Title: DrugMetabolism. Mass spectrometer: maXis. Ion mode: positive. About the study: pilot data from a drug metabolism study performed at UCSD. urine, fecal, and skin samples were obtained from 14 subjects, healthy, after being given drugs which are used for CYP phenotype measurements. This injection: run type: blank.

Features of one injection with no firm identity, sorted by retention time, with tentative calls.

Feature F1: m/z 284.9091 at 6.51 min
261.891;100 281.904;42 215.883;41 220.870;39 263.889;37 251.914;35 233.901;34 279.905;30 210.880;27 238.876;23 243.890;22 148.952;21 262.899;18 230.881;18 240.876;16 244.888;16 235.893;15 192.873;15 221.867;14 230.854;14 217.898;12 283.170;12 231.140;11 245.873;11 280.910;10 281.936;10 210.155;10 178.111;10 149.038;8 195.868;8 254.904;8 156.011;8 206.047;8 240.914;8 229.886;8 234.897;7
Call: Likely inorganic or metal-containing ion. This scan alone may not settle the call.

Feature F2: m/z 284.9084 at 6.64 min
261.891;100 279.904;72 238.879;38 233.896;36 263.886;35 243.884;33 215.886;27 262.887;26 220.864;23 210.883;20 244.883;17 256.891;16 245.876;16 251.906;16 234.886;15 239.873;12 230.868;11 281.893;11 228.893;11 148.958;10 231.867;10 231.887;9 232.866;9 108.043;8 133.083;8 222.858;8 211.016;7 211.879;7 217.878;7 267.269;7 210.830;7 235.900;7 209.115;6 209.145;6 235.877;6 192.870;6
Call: Likely inorganic or metal-containing ion. This scan alone may not settle the call.

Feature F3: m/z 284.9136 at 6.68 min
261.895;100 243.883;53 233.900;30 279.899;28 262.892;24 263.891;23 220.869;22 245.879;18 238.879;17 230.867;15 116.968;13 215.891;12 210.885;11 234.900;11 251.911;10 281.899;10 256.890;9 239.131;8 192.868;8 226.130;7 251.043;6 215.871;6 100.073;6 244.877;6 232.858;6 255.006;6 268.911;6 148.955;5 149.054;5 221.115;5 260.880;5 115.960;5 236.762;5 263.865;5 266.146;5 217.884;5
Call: Likely inorganic or metal-containing ion. This scan alone may not settle the call.

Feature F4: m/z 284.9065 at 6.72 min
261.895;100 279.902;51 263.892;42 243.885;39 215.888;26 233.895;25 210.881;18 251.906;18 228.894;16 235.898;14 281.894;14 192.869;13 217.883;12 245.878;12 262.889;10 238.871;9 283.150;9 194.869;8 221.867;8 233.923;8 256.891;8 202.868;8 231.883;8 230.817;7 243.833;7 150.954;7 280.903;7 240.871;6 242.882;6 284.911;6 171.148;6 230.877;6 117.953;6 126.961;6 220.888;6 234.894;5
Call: Likely inorganic or metal-containing ion.

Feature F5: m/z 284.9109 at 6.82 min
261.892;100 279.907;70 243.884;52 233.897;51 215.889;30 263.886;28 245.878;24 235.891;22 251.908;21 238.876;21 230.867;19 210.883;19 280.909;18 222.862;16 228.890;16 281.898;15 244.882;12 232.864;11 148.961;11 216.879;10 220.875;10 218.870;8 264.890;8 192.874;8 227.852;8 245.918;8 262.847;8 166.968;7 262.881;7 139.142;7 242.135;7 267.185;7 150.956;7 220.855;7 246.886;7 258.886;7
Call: Likely inorganic or metal-containing ion. This scan alone may not settle the call.

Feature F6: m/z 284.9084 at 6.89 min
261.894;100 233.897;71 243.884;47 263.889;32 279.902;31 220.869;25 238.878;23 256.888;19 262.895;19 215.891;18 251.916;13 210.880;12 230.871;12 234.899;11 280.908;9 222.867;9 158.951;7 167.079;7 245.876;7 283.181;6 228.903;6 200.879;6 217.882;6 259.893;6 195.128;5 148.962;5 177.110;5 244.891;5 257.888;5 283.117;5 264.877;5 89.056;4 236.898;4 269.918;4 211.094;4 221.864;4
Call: Likely inorganic or metal-containing ion. This scan alone may not settle the call.

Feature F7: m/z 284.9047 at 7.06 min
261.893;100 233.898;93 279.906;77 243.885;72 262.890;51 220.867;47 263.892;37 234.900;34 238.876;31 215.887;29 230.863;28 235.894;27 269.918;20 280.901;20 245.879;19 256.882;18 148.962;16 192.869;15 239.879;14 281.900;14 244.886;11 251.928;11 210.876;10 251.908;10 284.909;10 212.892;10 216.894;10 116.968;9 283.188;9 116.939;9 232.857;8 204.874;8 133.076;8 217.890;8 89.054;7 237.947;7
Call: Likely inorganic or metal-containing ion.

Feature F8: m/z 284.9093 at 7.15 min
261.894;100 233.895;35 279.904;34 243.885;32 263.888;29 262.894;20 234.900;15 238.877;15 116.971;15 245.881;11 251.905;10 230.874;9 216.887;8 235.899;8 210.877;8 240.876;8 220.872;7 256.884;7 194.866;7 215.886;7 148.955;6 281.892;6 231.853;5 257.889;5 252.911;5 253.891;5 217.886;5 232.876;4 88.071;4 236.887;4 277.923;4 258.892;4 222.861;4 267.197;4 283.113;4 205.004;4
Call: Likely inorganic or metal-containing ion.

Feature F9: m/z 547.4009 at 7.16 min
305.138;100 [C17H21O5+] 323.151;27 306.139;17 193.008;16 113.128;7 307.143;6 435.268;4 525.908;3 193.035;3 324.147;3 547.408;3 460.112;2 165.089;2 377.166;2 489.013;2 114.131;2 310.205;2
Call: C33H55O6+; most likely C33H54O6 as [M+H]+. No structure assigned. This scan alone may not settle the call.
Chance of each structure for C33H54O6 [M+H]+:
- 30% Tris(2-ethylhexyl)trimellitate, CCCCC(CC)COC(=O)c1ccc(C(=O)OCC(CC)CCCC)c(C(=O)OCC(CC)CCCC)c1
- 11% trioctyl benzene-1,2,4-tricarboxylate, CCCCCCCCOC(=O)c1ccc(C(=O)OCCCCCCCC)c(C(=O)OCCCCCCCC)c1
- 8% tris(2-methylheptyl) benzene-1,2,4-tricarboxylate, CCCCCC(C)COC(=O)c1ccc(C(=O)OCC(C)CCCCC)c(C(=O)OCC(C)CCCCC)c1
- 3% CCCCCC(C)COC(=O)c1ccc(C(=O)OCCC(C)CCCC)c(C(=O)OCCCCC(C)CC)c1
- 48% something else

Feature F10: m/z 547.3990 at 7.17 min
305.138;100 [C17H21O5+] 323.148;28 [C17H23O6+] 193.010;17 [C9H5O5+] 306.143;12 113.127;5 435.284;5 194.015;5 192.979;4 324.153;4 232.115;4 211.020;3 468.033;3 524.892;3 165.010;3 346.208;3 325.147;3 525.407;2 537.416;2 545.389;2
Call: C33H55O6+; most likely C33H54O6 as [M+H]+. No structure assigned. Class: Benzene and substituted derivatives.
Chance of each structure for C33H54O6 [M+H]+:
- 30% Tris(2-ethylhexyl)trimellitate, CCCCC(CC)COC(=O)c1ccc(C(=O)OCC(CC)CCCC)c(C(=O)OCC(CC)CCCC)c1
- 14% trioctyl benzene-1,2,4-tricarboxylate, CCCCCCCCOC(=O)c1ccc(C(=O)OCCCCCCCC)c(C(=O)OCCCCCCCC)c1
- 9% tris(6-methylheptyl) benzene-1,2,4-tricarboxylate, CC(C)CCCCCOC(=O)c1ccc(C(=O)OCCCCCC(C)C)c(C(=O)OCCCCCC(C)C)c1
- 4% trioctan-2-yl benzene-1,2,4-tricarboxylate, CCCCCCC(C)OC(=O)c1ccc(C(=O)OC(C)CCCCCC)c(C(=O)OC(C)CCCCCC)c1
- 43% something else

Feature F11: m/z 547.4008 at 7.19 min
305.137;100 [C17H21O5+] 306.143;21 323.147;20 [C17H23O6+] 193.011;18 [C9H5O5+] 113.130;16 306.112;4 391.960;4 524.400;3 547.395;3 [C33H55O6+ precursor] 545.457;3 306.207;3 545.001;3 333.357;3 137.093;3 481.973;3 220.749;2 324.153;2 196.974;2 461.975;2 466.560;2 304.983;2 349.953;2 435.059;2 483.885;2 525.877;2 165.013;2 211.013;2 232.111;2 367.341;2 137.132;2 415.989;2 490.978;2 497.993;2
Call: C33H55O6+; most likely C33H54O6 as [M+H]+. No structure assigned.
Chance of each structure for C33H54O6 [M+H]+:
- 30% Tris(2-ethylhexyl)trimellitate, CCCCC(CC)COC(=O)c1ccc(C(=O)OCC(CC)CCCC)c(C(=O)OCC(CC)CCCC)c1
- 14% trioctyl benzene-1,2,4-tricarboxylate, CCCCCCCCOC(=O)c1ccc(C(=O)OCCCCCCCC)c(C(=O)OCCCCCCCC)c1
- 9% tris(6-methylheptyl) benzene-1,2,4-tricarboxylate, CC(C)CCCCCOC(=O)c1ccc(C(=O)OCCCCCC(C)C)c(C(=O)OCCCCCC(C)C)c1
- 4% trioctan-2-yl benzene-1,2,4-tricarboxylate, CCCCCCC(C)OC(=O)c1ccc(C(=O)OC(C)CCCCCC)c(C(=O)OC(C)CCCCCC)c1
- 43% something else

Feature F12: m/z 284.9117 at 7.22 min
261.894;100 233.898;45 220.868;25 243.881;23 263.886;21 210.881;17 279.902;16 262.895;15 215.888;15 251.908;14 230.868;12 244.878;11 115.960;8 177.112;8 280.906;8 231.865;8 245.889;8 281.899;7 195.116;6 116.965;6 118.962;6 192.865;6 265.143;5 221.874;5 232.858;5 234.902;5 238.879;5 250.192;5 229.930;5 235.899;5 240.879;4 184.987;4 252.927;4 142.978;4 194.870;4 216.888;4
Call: Likely inorganic or metal-containing ion.

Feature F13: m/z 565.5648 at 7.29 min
565.567;100 [C36H73N2O2+ precursor] 310.312;38 [C20H40NO+] 282.280;33 [C18H36NO+] 327.336;21 [C20H43N2O+] 299.304;20 [C18H39N2O+] 281.294;18 [C18H37N2+] 311.312;13 309.322;11 300.313;9 293.178;6 283.279;6 312.324;5 [C20H42NO+] 299.350;5 122.952;5 535.923;5 481.962;5 299.262;5 300.282;4 544.915;4 309.358;4 559.679;4 316.934;3 257.007;3 329.355;3 469.226;3 483.704;3 539.832;3 305.893;3 387.257;3 480.957;3 524.415;3 561.907;3 311.346;3 524.975;3 542.950;3 543.057;3
Call: Best ion formula, uncertain: C36H73N2O2+.
Chance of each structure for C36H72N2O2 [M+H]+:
- 32% N-[2-(hexadecanoylamino)ethyl]octadecanamide, CCCCCCCCCCCCCCCCCC(=O)NCCNC(=O)CCCCCCCCCCCCCCC
- 6% N-[4-(hexadecanoylamino)butyl]hexadecanamide, CCCCCCCCCCCCCCCC(=O)NCCCCNC(=O)CCCCCCCCCCCCCCC
- 62% something else

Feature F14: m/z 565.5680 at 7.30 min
565.567;100 [C36H73N2O2+ precursor] 282.278;46 [C18H36NO+] 310.310;29 [C20H40NO+] 327.335;21 [C20H43N2O+] 299.304;17 [C18H39N2O+] 281.293;13 [C18H37N2+] 300.312;10 311.316;10 309.327;9 [C20H41N2+] 328.340;6 283.283;5 157.041;3 284.288;3 337.101;3 237.102;3 330.839;3 233.006;2 303.044;2 265.259;2 323.879;2 394.997;2 563.354;2 405.989;2 427.089;2 459.944;2 296.090;2 537.430;2 546.514;2 548.520;2 183.105;2 314.389;2 380.389;2 394.927;2 343.032;2 293.163;2 293.241;2
Call: [M+H]+ of C36H72N2O2; probably N-[2-(hexadecanoylamino)ethyl]octadecanamide, CCCCCCCCCCCCCCCCCC(=O)NCCNC(=O)CCCCCCCCCCCCCCC or a near isomer.
Chance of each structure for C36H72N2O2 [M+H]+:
- 70% N-[2-(hexadecanoylamino)ethyl]octadecanamide, CCCCCCCCCCCCCCCCCC(=O)NCCNC(=O)CCCCCCCCCCCCCCC
- 30% something else

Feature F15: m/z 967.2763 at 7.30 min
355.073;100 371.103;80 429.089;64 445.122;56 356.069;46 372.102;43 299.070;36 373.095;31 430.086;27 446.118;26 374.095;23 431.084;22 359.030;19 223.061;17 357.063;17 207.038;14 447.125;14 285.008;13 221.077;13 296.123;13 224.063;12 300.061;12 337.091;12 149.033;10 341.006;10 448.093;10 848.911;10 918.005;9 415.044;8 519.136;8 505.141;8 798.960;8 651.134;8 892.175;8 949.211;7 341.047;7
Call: Likely siloxane background ion. This scan alone may not settle the call.
